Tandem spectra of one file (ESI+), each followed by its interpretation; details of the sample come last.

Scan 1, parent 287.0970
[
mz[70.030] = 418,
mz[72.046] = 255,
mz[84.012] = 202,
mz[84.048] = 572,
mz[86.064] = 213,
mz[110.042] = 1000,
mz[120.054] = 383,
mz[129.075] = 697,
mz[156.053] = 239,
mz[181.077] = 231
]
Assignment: No annotation. tR 2.3 min.

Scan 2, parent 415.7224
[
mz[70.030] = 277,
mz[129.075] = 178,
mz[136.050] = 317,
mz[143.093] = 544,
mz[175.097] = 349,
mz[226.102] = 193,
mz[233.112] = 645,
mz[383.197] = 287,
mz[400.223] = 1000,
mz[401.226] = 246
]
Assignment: Low-mass fragments fit 143.093 C5H11N4O+, 136.050 C6H6N3O+. tR 2.4 min.

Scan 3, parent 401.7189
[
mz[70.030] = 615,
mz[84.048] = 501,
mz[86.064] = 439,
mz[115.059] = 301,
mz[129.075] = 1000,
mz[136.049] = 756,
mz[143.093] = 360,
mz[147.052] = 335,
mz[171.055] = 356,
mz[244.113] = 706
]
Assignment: Low-mass fragments fit 143.093 C5H11N4O+. tR 2.4 min.

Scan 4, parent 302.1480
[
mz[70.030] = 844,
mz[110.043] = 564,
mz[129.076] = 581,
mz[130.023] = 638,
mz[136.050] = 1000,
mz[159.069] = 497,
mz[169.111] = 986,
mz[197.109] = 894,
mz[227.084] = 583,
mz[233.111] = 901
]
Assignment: Low-mass fragments fit 136.050 C6H6N3O+. tR 2.4 min.

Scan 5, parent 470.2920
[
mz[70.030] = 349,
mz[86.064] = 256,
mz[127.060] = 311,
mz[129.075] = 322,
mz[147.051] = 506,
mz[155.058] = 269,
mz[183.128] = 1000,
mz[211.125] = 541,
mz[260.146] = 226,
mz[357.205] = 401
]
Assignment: No confident match or formula. tR 2.5 min.

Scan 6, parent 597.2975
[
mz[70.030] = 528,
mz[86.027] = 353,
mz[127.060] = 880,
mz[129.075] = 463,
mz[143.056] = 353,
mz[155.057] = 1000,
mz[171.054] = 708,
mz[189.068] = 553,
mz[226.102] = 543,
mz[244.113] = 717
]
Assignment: No confident match or formula. tR 2.5 min.

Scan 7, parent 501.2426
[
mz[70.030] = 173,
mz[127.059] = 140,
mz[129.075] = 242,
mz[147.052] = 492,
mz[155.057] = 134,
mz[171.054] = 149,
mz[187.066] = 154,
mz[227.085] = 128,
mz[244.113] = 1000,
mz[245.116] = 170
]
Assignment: No confident match or formula. tR 2.5 min.

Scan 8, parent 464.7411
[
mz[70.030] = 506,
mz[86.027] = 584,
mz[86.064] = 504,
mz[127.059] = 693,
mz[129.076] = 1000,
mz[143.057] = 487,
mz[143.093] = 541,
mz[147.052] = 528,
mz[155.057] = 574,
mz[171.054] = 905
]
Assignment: Low-mass fragments fit 143.093 C5H11N4O+. tR 2.5 min.

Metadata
Source: Roseomonas sp.
Acquired on: impact HD
Study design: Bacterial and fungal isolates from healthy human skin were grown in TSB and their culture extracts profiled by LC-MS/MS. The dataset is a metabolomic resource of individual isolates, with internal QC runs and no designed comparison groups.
Medium: TSB
Extract: SPE HLB, 100% MeOH elution
Material: culture extract of skin isolate
Setting: human skin isolate
Study: Human Skin Microbiome Isolates
